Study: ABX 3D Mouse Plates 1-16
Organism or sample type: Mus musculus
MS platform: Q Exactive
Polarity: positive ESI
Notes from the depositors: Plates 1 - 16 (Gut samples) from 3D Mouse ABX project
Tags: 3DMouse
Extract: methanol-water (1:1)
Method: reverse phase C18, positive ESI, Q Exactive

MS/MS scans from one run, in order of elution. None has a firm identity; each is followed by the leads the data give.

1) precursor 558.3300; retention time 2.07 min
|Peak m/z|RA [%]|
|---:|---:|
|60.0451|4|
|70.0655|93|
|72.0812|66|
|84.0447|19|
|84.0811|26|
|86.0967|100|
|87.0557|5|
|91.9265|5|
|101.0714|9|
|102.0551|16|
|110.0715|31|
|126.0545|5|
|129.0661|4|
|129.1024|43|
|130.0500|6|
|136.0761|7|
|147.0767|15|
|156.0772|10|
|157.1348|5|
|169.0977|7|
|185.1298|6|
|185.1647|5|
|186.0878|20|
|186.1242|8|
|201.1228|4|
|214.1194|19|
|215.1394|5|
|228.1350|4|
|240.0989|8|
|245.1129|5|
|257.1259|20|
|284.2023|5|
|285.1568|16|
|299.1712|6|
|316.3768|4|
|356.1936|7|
Fragments with one fitting formula: 169.0977 C8H13N2O2+, 156.0772 C6H10N3O2+, 147.0767 C5H11N2O3+, 136.0761 C8H10NO+, 130.0500 C5H8NO3+, 110.0715 C5H8N3+, 102.0551 C4H8NO2+, 101.0714 C4H9N2O+, 86.0967 C5H12N+, 84.0811 C5H10N+, 84.0447 C4H6NO+, 72.0812 C4H10N+, 70.0655 C4H8N+. Possible markers: 110.0715 (histidine immonium), 86.0967 (leucine or isoleucine immonium), 84.0811 (lysine or pipecolate immonium). No confident formula. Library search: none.

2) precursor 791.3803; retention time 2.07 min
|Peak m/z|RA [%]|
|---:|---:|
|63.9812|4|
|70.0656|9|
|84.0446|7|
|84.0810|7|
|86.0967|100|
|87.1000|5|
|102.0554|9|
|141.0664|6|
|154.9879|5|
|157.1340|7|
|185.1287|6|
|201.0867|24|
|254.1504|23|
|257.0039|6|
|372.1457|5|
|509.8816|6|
Fragments with one fitting formula: 157.1340 C8H17N2O+, 141.0664 C6H9N2O2+, 102.0554 C4H8NO2+, 86.0967 C5H12N+, 84.0810 C5H10N+, 84.0446 C4H6NO+, 70.0656 C4H8N+. Possible markers: 86.0967 (leucine or isoleucine immonium). No confident formula. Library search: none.

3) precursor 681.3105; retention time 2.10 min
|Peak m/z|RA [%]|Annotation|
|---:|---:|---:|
|56.0502|3||
|70.0654|20|C4H8N+|
|80.9538|4||
|84.0446|16|C4H6NO+|
|84.0809|33|C5H10N+|
|86.0967|18|C5H12N+|
|91.9278|4||
|102.0554|18|C4H8NO2+|
|110.0714|18|C5H8N3+|
|117.8639|3||
|120.0811|21|C8H10N+|
|129.1025|100||
|136.0755|15|C8H10NO+|
|147.0767|8|C5H11N2O3+|
|240.1338|8|C11H18N3O3+|
|260.1610|5|C11H22N3O4+|
|265.1198|5||
|293.1120|8||
Best ion formula, uncertain: C30H45N6O12+. This scan alone may not settle the call.

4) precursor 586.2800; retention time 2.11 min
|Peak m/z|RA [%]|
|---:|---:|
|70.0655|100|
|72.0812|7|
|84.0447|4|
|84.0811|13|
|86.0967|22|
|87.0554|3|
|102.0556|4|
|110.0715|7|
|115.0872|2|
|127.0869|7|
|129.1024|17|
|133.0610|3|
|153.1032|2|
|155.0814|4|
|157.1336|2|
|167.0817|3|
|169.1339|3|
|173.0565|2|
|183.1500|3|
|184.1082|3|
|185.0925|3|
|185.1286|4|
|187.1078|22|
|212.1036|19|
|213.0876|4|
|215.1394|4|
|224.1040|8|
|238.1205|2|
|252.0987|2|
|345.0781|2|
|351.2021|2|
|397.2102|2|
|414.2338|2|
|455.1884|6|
Fragments with one fitting formula: 127.0869 C6H11N2O+, 110.0715 C5H8N3+, 86.0967 C5H12N+, 84.0811 C5H10N+, 72.0812 C4H10N+, 70.0655 C4H8N+. Possible markers: 86.0967 (leucine or isoleucine immonium), 70.0655 (proline immonium). Ranked ion formulas (unconfirmed): C27H44N3O9S+ 0.22. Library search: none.

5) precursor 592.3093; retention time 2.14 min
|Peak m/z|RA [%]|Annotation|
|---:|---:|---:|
|55.0547|4||
|60.0449|6|C2H6NO+|
|70.0655|100|C4H8N+|
|72.0809|35|C4H10N+|
|74.0603|5|C3H8NO+|
|84.0446|27|C4H6NO+|
|84.0811|21|C5H10N+|
|86.0967|58|C5H12N+|
|87.0554|5|C3H7N2O+|
|99.9970|4||
|101.0711|39|C4H9N2O+|
|104.0532|5||
|110.0716|22|C5H8N3+|
|120.0813|40|C8H10N+|
|129.0665|6|C5H9N2O2+|
|129.1026|35||
|130.0501|10|C5H8NO3+|
|136.0768|6|C8H10NO+|
|143.0814|5|C6H11N2O2+|
|147.0768|7|C5H11N2O3+|
|169.0980|5|C8H13N2O2+|
|173.1298|7||
|201.1235|5|C9H17N2O3+|
|213.0879|8||
|217.1185|6|C9H17N2O4+|
|219.1519|7||
|245.1134|23||
|271.2478|5||
|300.6721|5||
|325.1494|10|C12H22N4NaO5+|
|346.3147|5||
|350.1816|18||
|396.1869|23||
|401.2832|6||
|493.2385|53|C20H34N6NaO7+ (loss of C5H9NO)|
|592.3074|98|C25H43N7NaO8+ (precursor)|
Likely formula C25H43N7O8 ([M+Na]+, ion C25H43N7NaO8+). Class: Polypeptides. Another ion of the same compound would help confirm this.

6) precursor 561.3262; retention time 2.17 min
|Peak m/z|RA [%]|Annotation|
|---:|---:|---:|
|55.0548|5|C4H7+|
|70.0655|47|C4H8N+|
|72.0812|86|C4H10N+|
|74.0605|11|C3H8NO+|
|83.0605|5|C4H7N2+|
|84.0446|14|C4H6NO+|
|84.0809|13|C5H10N+|
|86.0967|39|C5H12N+|
|87.0555|5|C3H7N2O+|
|101.0712|24|C4H9N2O+|
|102.0553|5|C4H8NO2+|
|110.0713|9|C5H8N3+|
|117.1025|15|C5H13N2O+|
|120.0659|12|C4H10NO3+|
|120.0809|3||
|129.0659|6|C5H9N2O2+|
|129.1026|21||
|130.0506|5|C5H8NO3+|
|136.0762|3||
|143.1183|6|C7H15N2O+|
|173.1294|6|C8H17N2O2+|
|185.0927|6|C8H13N2O3+|
|187.1443|100|C9H19N2O2+|
|188.1478|3||
|201.1241|9|C9H17N2O3+|
|211.1069|9||
|212.1039|6|C9H14N3O3+|
|213.0876|17||
|215.1396|69|C10H19N2O3+|
|228.1348|33|C10H18N3O3+|
|230.1140|45|C9H16N3O4+|
|231.0980|29|C9H15N2O5+|
|248.1246|20|C9H18N3O5+|
|314.2084|8|C15H28N3O4+|
|329.1828|7|C14H25N4O5+|
|347.1935|8|C14H27N4O6+|
Likely formula C24H44N6O9 ([M+H]+, ion C24H45N6O9+).

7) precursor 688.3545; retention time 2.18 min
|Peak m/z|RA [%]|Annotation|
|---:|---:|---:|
|70.0655|67|C4H8N+|
|72.0812|100|C4H10N+|
|84.0447|22|C4H6NO+|
|84.0810|51|C5H10N+|
|86.0967|77|C5H12N+|
|88.0395|8|C3H6NO2+|
|91.9272|7||
|100.8714|5||
|101.0710|7|C4H9N2O+|
|102.0550|43|C4H8NO2+|
|102.0915|6|C5H12NO+|
|110.0719|5|C5H8N3+|
|114.0553|34|C5H8NO2+|
|121.9343|5||
|129.1026|49||
|130.0866|20|C6H12NO2+|
|147.1133|29|C6H15N2O2+|
|159.1129|20|C7H15N2O2+|
|165.1487|7||
|169.0978|7|C8H13N2O2+|
|187.1081|23|C8H15N2O3+|
|201.1228|6|C9H17N2O3+|
|217.0815|9|C8H13N2O5+|
|218.1509|24|C9H20N3O3+|
|227.1035|6||
|229.0826|36||
|245.0778|62||
|259.1800|6|C16H23N2O+|
|358.1261|29||
|502.2292|6|C23H36NO11+|
Best ion formula, uncertain: C29H50N7O12+.

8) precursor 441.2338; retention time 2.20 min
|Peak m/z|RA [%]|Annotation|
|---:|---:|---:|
|56.0501|7|C3H6N+|
|60.0448|8|C2H6NO+|
|70.0656|100|C4H8N+|
|72.0812|38|C4H10N+|
|74.0605|10|C3H8NO+|
|84.0446|19|C4H6NO+|
|84.0810|35|C5H10N+|
|86.0966|53|C5H12N+|
|87.0556|6|C3H7N2O+|
|87.1003|3||
|101.0713|5|C4H9N2O+|
|102.0551|9|C4H8NO2+|
|104.0532|6||
|110.0716|32|C5H8N3+|
|116.0708|19|C5H10NO2+|
|120.0809|9|C8H10N+|
|126.0551|4||
|127.0872|4||
|129.1024|31||
|130.0867|7|C6H12NO2+|
|130.1056|3||
|136.0760|13|C8H10NO+|
|147.1132|3||
|154.0503|3||
|156.0770|7|C6H10N3O2+|
|185.0922|8|C8H13N2O3+|
|189.0874|6|C7H13N2O4+|
|211.0700|3||
|213.1238|8|C10H17N2O3+|
|217.0830|3||
|229.0806|12|C7H14N2NaO5+|
|229.1549|9|C11H21N2O3+|
|328.1487|24|C12H23N3NaO6+|
|412.3045|3||
|413.3095|3||
|441.2325|41|C18H34N4NaO7+ (precursor)|
Best ion formula, uncertain: C18H34N4NaO7+.

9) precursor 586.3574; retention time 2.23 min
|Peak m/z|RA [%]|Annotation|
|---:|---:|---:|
|56.0500|3||
|70.0655|86|C4H8N+|
|72.0811|100|C4H10N+|
|84.0447|10|C4H6NO+|
|84.0810|14|C5H10N+|
|86.0967|43|C5H12N+|
|101.0712|3||
|102.0549|3||
|110.0716|19|C5H8N3+|
|116.0711|3||
|129.0660|3||
|129.1024|27||
|143.1185|7|C7H15N2O+|
|155.0819|10|C7H11N2O2+|
|156.0774|3||
|157.0974|8|C7H13N2O2+|
|161.0923|13|C6H13N2O3+|
|171.1131|8|C8H15N2O2+|
|171.1497|29|C9H19N2O+|
|183.1136|7|C9H15N2O2+|
|199.1442|23|C10H19N2O2+|
|200.1399|3||
|203.1029|4||
|226.1199|3||
|228.1348|40|C10H18N3O3+|
|229.1565|3||
|244.1298|26||
|270.1819|3||
|282.1801|6||
|299.1722|8|C13H23N4O4+|
|299.2080|11|C14H27N4O3+|
|327.2036|27|C15H27N4O4+|
|398.2360|3||
|398.2787|7||
|426.2722|10|C20H36N5O5+|
|497.3065|3||
Best ion formula, uncertain: C26H48N7O8+.

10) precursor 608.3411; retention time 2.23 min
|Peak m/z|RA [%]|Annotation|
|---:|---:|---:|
|55.9843|3||
|56.0501|7|C3H6N+|
|60.0449|4|C2H6NO+|
|68.9060|4||
|70.0656|100|C4H8N+|
|72.0811|39|C4H10N+|
|74.0605|7|C3H8NO+|
|75.0556|8|C2H7N2O+|
|83.0604|5|C4H7N2+|
|84.0446|17|C4H6NO+|
|84.0810|21|C5H10N+|
|86.0966|38|C5H12N+|
|100.0566|4||
|101.0712|8|C4H9N2O+|
|102.0555|7|C4H8NO2+|
|110.0715|32|C5H8N3+|
|120.0808|19|C8H10N+|
|125.9141|4||
|129.0665|5|C5H9N2O2+|
|129.1021|34||
|130.0861|7|C6H12NO2+|
|136.0757|17|C8H10NO+|
|141.0657|7|C6H9N2O2+|
|141.1032|5|C7H13N2O+|
|144.8842|4||
|147.1129|8|C6H15N2O2+|
|156.0772|6|C6H10N3O2+|
|169.0612|7|C7H9N2O3+|
|186.0877|22|C7H12N3O3+|
|227.1041|6||
|266.2061|5|C10H25N7Na+|
|314.2339|4||
|367.1969|5||
|537.2994|17|C23H42N6NaO7+ (loss of C3H5NO)|
|543.2619|5||
|608.3395|56|C26H47N7NaO8+ (precursor)|
Best ion formula, uncertain: C26H47N7NaO8+. This scan alone may not settle the call.

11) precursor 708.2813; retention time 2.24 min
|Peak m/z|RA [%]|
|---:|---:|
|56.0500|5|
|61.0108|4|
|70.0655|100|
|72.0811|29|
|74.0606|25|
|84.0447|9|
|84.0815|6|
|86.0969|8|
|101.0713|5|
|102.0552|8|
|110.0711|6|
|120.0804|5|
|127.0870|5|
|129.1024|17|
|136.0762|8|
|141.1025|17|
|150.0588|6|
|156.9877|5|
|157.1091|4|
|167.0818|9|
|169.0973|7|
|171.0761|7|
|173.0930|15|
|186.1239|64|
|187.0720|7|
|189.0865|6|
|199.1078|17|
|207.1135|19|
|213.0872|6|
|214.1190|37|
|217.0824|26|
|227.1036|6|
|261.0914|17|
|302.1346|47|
Fragments with one fitting formula: 171.0761 C7H11N2O3+, 169.0973 C8H13N2O2+, 167.0818 C8H11N2O2+, 141.1025 C7H13N2O+, 136.0762 C8H10NO+, 127.0870 C6H11N2O+, 110.0711 C5H8N3+, 102.0552 C4H8NO2+, 101.0713 C4H9N2O+, 86.0969 C5H12N+, 84.0815 C5H10N+, 84.0447 C4H6NO+, 74.0606 C3H8NO+, 72.0811 C4H10N+, 70.0655 C4H8N+. Possible markers: 70.0655 (proline immonium). Ranked ion formulas (unconfirmed): C29H46N3O17+ 0.13. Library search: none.

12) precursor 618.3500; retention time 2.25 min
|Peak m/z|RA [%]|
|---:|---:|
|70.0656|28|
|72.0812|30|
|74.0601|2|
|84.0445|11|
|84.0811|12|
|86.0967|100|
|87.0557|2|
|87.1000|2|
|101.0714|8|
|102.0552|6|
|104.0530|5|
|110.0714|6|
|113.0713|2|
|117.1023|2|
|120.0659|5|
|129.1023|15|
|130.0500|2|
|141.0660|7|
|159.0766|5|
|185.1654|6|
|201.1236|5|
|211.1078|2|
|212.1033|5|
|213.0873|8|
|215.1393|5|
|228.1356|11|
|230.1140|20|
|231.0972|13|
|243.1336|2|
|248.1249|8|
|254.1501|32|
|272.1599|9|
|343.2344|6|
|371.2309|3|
Fragments with one fitting formula: 159.0766 C6H11N2O3+, 141.0660 C6H9N2O2+, 120.0659 C4H10NO3+, 110.0714 C5H8N3+, 102.0552 C4H8NO2+, 101.0714 C4H9N2O+, 86.0967 C5H12N+, 84.0811 C5H10N+, 84.0445 C4H6NO+, 72.0812 C4H10N+, 70.0656 C4H8N+. Possible markers: 86.0967 (leucine or isoleucine immonium), 70.0656 (proline immonium). Ranked ion formulas (unconfirmed): C31H48N5O8+ 0.09. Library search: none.

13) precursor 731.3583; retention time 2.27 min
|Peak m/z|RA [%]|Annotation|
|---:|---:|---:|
|70.0656|76|C4H8N+|
|72.0812|54|C4H10N+|
|84.0447|35|C4H6NO+|
|84.0810|13|C5H10N+|
|86.0967|82|C5H12N+|
|87.0555|24|C3H7N2O+|
|102.0551|71|C4H8NO2+|
|110.0715|9|C5H8N3+|
|115.0505|86|C4H7N2O2+|
|129.1025|44||
|130.0502|32|C5H8NO3+|
|148.0606|8|C5H10NO4+|
|155.0829|9||
|157.0975|10|C7H13N2O2+|
|157.1341|11|C8H17N2O+|
|159.0767|10|C6H11N2O3+|
|170.0451|9|C7H8NO4+|
|183.1128|65|C9H15N2O2+|
|185.1288|29|C9H17N2O2+|
|187.0718|66|C7H11N2O4+|
|189.1233|9|C8H17N2O3+|
|201.0871|69|C8H13N2O4+|
|201.1238|70|C9H17N2O3+|
|211.1078|46|C10H15N2O3+|
|229.1194|10||
|240.1348|12|C11H18N3O3+|
|244.0938|100||
|258.1089|32|C10H16N3O5+|
|268.1306|27||
|269.1257|9||
|269.1865|11|C14H25N2O3+|
|297.1546|10|C12H25O8+|
|315.1308|54||
|325.1517|28||
|343.1615|8||
|454.1926|9||
Likely formula C30H50N8O13 ([M+H]+, ion C30H51N8O13+). Class: Polypeptides.

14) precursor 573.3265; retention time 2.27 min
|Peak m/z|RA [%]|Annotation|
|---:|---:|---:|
|60.0450|4|C2H6NO+|
|70.0656|100|C4H8N+|
|72.0812|44|C4H10N+|
|74.0605|7|C3H8NO+|
|84.0447|15|C4H6NO+|
|84.0812|20|C5H10N+|
|86.0967|50|C5H12N+|
|101.0712|10|C4H9N2O+|
|102.0552|15|C4H8NO2+|
|110.0715|9|C5H8N3+|
|112.0874|3||
|116.0709|7|C5H10NO2+|
|127.0864|7|C6H11N2O+|
|129.0661|4|C5H9N2O2+|
|129.1024|23||
|130.0500|6|C5H8NO3+|
|143.1183|9|C7H15N2O+|
|155.0819|13|C7H11N2O2+|
|159.0768|7|C6H11N2O3+|
|169.1339|4|C9H17N2O+|
|171.0770|3||
|171.1134|14|C8H15N2O2+|
|173.0934|4||
|183.1501|4||
|185.0927|4|C8H13N2O3+|
|187.0711|7|C7H11N2O4+|
|187.1081|12|C8H15N2O3+|
|201.1237|7|C9H17N2O3+|
|215.1390|4|C10H19N2O3+|
|217.1191|3||
|228.1344|7|C10H18N3O3+|
|229.1192|4||
|229.1553|33|C11H21N2O3+|
|245.1138|4||
|258.1088|4||
|573.3291|4|C25H45N6O9+ (precursor)|
Best ion formula, uncertain: C25H45N6O9+. This scan alone may not settle the call.

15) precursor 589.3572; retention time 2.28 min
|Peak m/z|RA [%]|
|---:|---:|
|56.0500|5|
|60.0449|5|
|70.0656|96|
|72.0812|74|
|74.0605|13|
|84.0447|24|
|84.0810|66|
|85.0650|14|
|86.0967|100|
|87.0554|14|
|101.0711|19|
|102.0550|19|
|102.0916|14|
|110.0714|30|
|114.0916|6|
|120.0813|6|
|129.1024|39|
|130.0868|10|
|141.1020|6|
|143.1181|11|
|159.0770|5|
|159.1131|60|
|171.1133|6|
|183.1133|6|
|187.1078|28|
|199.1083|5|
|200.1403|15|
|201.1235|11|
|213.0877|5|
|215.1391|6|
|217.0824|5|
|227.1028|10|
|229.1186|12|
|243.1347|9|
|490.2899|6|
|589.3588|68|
Fragments with one fitting formula: 171.1133 C8H15N2O2+, 159.1131 C7H15N2O2+, 159.0770 C6H11N2O3+, 143.1181 C7H15N2O+, 130.0868 C6H12NO2+, 120.0813 C8H10N+, 114.0916 C6H12NO+, 110.0714 C5H8N3+, 102.0916 C5H12NO+, 102.0550 C4H8NO2+, 101.0711 C4H9N2O+, 87.0554 C3H7N2O+, 86.0967 C5H12N+, 85.0650 C5H9O+, 84.0810 C5H10N+, 84.0447 C4H6NO+, 74.0605 C3H8NO+, 72.0812 C4H10N+, 70.0656 C4H8N+, 60.0449 C2H6NO+, 56.0500 C3H6N+. Possible markers: 110.0714 (histidine immonium), 86.0967 (leucine or isoleucine immonium), 84.0810 (lysine or pipecolate immonium). No confident formula. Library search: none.

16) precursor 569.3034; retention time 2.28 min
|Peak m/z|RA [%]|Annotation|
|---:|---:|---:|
|70.0656|100|C4H8N+|
|72.0812|15|C4H10N+|
|84.0448|8|C4H6NO+|
|84.0810|44|C5H10N+|
|86.0967|20|C5H12N+|
|87.0554|2||
|102.0552|6|C4H8NO2+|
|104.0532|3||
|110.0715|22|C5H8N3+|
|112.0867|2||
|115.0866|2||
|116.0709|3||
|120.0810|6|C8H10N+|
|127.0868|31|C6H11N2O+|
|129.1024|32||
|136.0759|9|C8H10NO+|
|141.1024|23|C7H13N2O+|
|143.1182|2||
|155.0818|24|C7H11N2O2+|
|156.0770|13|C6H10N3O2+|
|158.0927|5|C6H12N3O2+|
|169.0970|10|C8H13N2O2+|
|175.1193|15|C6H15N4O2+|
|183.1487|10|C10H19N2O+|
|187.1073|3||
|199.1088|7|C9H15N2O3+|
|211.1448|2||
|213.0999|2||
|252.1344|6|C12H18N3O3+|
|481.2390|2||
|569.3058|18|C24H41N8O8+ (precursor)|
Ion formula C24H41N8O8+; adduct and structure open. Class: Polypeptides. This scan alone may not settle the call.
